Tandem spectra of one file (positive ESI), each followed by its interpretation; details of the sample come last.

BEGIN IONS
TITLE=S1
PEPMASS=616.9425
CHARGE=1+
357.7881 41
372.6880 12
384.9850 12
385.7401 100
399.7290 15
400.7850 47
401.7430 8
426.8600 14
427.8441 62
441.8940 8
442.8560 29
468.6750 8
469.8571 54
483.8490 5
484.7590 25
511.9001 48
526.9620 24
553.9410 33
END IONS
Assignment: Likely inorganic or metal-containing ion. Estimated probability 0.65. Elutes at 38.0 min.

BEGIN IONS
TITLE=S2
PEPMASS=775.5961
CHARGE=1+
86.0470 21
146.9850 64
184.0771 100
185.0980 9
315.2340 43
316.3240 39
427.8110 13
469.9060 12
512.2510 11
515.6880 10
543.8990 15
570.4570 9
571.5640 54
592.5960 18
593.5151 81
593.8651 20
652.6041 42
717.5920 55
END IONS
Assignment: Ion formula probably C42H84N2O8P+. Elutes at 38.0 min.

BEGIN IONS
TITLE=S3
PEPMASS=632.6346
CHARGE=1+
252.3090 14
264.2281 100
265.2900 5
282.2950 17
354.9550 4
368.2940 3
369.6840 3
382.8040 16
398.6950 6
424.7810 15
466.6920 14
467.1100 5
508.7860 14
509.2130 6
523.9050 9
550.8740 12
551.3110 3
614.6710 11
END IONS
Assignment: Ion formula probably C42H82NO2+. This scan alone may not settle the call. Some main peaks are unassigned, so the spectrum may be mixed. Elutes at 38.0 min.

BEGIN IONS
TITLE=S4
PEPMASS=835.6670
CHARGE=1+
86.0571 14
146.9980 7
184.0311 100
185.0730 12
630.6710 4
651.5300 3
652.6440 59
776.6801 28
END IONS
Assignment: Likely the lipid SM 42:2;O2 (C47H93N2O6P, [M+Na]+). This ion alone may not settle the call. Estimated probability 0.84. Elutes at 38.0 min.

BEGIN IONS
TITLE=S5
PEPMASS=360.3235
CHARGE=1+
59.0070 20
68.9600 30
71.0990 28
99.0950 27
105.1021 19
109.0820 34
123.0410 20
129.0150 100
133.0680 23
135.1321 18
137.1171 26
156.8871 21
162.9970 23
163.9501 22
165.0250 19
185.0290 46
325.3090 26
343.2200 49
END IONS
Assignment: No formula scored well. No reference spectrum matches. Elutes at 38.0 min.

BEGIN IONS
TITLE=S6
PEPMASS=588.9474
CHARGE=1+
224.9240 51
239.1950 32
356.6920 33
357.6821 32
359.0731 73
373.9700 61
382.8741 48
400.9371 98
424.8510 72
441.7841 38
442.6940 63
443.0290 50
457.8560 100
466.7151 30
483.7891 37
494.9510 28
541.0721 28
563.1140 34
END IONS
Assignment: Likely inorganic or metal-containing ion. Estimated probability 0.65. Elutes at 38.0 min.

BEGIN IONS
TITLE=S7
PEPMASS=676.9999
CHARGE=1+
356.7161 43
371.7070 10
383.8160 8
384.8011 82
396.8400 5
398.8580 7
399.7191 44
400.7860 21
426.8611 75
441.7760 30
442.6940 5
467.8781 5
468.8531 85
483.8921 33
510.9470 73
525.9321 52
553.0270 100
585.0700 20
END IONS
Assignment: Likely inorganic or metal-containing ion. Estimated probability 0.65. Elutes at 38.0 min.

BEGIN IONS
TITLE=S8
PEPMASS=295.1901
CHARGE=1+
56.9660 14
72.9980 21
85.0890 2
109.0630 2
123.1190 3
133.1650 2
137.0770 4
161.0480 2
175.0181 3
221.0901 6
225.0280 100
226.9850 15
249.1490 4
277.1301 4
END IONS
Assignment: Likely siloxane background ion. This scan alone may not settle the call. Estimated probability 0.93. Elutes at 38.0 min.

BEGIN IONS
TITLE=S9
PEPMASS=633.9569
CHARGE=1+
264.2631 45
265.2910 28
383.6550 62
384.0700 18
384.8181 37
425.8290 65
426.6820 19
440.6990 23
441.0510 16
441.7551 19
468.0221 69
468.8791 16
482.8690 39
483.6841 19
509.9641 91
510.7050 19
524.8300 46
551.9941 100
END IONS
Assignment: Likely inorganic or metal-containing ion. Estimated probability 0.65. Elutes at 38.0 min.

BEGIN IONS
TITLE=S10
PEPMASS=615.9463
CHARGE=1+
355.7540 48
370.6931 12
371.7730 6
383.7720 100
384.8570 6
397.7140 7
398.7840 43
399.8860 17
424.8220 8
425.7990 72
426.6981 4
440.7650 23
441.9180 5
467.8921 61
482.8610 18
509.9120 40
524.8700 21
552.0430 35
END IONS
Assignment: Likely inorganic or metal-containing ion. Estimated probability 0.65. Elutes at 38.0 min.

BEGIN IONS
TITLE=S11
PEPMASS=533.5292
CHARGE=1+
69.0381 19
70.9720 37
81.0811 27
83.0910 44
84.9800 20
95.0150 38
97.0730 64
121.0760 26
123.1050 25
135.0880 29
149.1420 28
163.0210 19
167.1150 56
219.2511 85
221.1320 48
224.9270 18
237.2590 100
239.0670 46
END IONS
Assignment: Ion formula probably C36H69O2+. Some main peaks are unassigned, so the spectrum may be mixed. Elutes at 38.0 min.

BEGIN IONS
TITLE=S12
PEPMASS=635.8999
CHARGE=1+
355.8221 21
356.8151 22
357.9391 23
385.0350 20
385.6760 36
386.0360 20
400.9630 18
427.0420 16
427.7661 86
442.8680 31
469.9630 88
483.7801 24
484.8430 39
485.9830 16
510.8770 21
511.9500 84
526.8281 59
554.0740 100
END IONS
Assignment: Likely inorganic or metal-containing ion. Estimated probability 0.65. Elutes at 38.0 min.

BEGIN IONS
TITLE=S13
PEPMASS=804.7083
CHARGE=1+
81.1030 3
95.0980 5
146.9930 21
184.0670 26
313.3160 4
489.3060 3
495.3420 6
505.4691 3
507.2720 7
519.3260 4
551.2620 4
587.5291 7
599.5370 7 C40H71O3+
601.6281 3
607.3480 3
621.5450 100 C39H73O5+
622.0970 5
745.5460 33
END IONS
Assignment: Ion formula probably C50H94NO6+. Estimated probability 0.81. Elutes at 38.0 min.

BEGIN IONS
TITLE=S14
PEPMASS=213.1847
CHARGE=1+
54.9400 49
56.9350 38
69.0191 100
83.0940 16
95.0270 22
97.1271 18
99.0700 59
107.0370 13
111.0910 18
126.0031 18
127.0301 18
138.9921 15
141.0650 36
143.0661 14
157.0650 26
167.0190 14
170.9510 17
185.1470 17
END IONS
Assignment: Ion formula probably C13H25O2+. Some main peaks are unassigned, so the spectrum may be mixed. Elutes at 38.0 min.

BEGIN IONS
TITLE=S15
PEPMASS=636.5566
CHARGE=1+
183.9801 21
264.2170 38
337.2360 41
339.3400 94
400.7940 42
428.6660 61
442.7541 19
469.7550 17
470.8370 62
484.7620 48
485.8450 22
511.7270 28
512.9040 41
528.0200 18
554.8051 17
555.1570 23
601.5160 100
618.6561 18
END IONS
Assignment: Ion formula probably C39H74NO5+. Some main peaks are unassigned, so the spectrum may be mixed. Elutes at 38.0 min.

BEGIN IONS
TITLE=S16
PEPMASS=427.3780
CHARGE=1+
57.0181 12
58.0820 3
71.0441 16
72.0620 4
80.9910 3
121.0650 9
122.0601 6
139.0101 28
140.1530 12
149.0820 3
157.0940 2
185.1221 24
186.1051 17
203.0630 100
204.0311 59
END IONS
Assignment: The ion is C26H51O4+. This scan alone may not settle the call. Some main peaks are unassigned, so the spectrum may be mixed. Elutes at 38.0 min.

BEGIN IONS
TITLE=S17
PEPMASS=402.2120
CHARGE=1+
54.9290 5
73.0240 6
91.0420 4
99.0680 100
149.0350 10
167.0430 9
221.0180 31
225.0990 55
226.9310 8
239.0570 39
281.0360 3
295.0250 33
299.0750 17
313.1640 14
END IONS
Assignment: Likely siloxane background ion. This scan alone may not settle the call. Estimated probability 0.93. Elutes at 38.0 min.

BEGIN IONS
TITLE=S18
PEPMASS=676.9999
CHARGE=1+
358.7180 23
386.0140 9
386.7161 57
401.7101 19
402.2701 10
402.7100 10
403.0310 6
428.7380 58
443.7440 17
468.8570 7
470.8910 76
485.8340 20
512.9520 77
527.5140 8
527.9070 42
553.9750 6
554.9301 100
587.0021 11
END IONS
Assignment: Likely inorganic or metal-containing ion. Estimated probability 0.65. Elutes at 38.0 min.

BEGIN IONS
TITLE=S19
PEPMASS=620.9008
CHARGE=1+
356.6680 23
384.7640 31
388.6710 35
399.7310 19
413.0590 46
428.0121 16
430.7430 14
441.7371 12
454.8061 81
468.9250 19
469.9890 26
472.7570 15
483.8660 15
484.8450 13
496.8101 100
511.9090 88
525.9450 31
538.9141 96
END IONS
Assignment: Likely inorganic or metal-containing ion. Estimated probability 0.65. Elutes at 38.0 min.

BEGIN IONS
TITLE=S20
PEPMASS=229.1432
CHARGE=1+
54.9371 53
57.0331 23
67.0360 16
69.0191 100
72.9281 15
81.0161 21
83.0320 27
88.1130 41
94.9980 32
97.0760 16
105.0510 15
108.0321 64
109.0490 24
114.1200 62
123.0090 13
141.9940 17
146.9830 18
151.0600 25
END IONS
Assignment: No formula scored well. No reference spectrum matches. Elutes at 38.0 min.

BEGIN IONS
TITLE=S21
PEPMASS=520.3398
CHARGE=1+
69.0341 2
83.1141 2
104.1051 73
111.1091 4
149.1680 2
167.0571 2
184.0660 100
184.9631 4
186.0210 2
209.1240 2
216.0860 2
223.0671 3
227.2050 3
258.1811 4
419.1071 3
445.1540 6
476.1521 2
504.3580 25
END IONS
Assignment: Ion formula probably C26H51NO7P+. Elutes at 38.0 min.

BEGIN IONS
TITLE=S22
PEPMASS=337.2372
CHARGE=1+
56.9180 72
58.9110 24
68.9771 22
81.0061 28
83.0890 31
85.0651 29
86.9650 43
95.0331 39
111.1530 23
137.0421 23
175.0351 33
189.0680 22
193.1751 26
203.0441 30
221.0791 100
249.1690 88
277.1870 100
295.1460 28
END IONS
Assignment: Ion formula probably C20H33O4+. Some main peaks are unassigned, so the spectrum may be mixed. Elutes at 38.0 min.

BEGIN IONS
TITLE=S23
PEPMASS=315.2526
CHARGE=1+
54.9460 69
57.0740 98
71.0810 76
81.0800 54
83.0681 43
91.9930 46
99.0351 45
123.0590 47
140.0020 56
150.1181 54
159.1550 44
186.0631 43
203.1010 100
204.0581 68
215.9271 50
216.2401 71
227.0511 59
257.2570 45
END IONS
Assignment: The ion is C18H35O4+. This scan alone may not settle the call. Some main peaks are unassigned, so the spectrum may be mixed. Elutes at 38.0 min.

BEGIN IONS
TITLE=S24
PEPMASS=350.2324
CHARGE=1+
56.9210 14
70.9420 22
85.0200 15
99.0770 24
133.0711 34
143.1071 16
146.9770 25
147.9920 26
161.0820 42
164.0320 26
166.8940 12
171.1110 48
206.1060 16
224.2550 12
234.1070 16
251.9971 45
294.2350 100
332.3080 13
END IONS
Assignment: Ion formula probably C20H32NO4+. Some main peaks are unassigned, so the spectrum may be mixed. Elutes at 38.0 min.

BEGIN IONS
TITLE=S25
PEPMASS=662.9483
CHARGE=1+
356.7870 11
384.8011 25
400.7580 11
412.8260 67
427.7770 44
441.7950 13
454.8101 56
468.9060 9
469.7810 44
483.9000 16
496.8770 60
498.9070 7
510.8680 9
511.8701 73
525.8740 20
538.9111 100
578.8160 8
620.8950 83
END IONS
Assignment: Likely inorganic or metal-containing ion. Estimated probability 0.65. Elutes at 38.0 min.

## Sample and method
Species: Homo sapiens
Mass spectrometer: Orbitrap Eclipse
Study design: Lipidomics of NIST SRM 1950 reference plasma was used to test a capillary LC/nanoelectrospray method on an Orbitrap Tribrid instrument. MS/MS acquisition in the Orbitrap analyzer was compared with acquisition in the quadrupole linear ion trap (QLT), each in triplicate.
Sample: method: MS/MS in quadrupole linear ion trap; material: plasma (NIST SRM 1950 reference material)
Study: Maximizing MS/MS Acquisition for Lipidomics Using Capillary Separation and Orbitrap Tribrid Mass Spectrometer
